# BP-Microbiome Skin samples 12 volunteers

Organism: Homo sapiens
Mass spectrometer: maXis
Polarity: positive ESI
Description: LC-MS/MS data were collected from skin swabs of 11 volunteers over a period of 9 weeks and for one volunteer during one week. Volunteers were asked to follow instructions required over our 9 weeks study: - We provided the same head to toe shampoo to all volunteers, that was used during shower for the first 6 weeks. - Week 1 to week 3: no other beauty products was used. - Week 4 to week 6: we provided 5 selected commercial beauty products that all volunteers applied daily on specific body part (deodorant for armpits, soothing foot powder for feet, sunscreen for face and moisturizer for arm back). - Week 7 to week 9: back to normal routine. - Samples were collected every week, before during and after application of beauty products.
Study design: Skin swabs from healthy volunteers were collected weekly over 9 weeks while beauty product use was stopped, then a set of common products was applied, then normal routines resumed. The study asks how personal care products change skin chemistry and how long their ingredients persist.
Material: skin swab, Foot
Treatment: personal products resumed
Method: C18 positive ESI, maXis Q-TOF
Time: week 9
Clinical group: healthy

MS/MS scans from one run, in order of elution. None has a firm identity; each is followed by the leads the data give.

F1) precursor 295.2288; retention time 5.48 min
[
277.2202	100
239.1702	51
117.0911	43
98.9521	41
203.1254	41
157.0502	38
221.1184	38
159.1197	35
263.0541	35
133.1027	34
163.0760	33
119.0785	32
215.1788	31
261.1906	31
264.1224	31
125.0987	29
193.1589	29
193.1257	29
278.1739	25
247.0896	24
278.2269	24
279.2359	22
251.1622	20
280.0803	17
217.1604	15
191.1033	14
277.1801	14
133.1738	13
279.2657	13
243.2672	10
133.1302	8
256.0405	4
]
Ion formula probably C18H31O3+. A better scan would help confirm this. Much of the strong signal is not assigned to this ion.

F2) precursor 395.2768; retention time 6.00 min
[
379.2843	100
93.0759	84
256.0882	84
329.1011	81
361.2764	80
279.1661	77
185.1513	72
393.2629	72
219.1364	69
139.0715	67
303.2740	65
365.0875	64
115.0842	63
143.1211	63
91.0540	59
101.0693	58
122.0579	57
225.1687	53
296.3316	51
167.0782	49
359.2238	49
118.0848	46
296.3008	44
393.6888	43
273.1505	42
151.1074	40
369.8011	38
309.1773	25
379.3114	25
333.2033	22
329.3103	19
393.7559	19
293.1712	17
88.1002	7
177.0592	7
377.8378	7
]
By mass alone: 118.0848 C5H12NO2+, 91.0540 C7H7+.

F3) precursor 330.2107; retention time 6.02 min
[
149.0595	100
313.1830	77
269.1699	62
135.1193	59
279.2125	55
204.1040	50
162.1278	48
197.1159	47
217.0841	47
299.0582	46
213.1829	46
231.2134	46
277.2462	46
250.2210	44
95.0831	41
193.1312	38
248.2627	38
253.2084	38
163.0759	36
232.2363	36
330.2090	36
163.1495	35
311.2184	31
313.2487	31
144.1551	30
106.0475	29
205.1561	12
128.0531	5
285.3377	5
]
Neutral losses: NH3 to 313.1830.

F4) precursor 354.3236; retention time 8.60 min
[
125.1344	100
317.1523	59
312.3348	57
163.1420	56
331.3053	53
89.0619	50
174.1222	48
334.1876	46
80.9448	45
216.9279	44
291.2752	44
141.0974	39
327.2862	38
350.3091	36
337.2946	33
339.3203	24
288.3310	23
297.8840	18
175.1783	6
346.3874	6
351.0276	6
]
Neutral losses: NH3 to 337.2946.
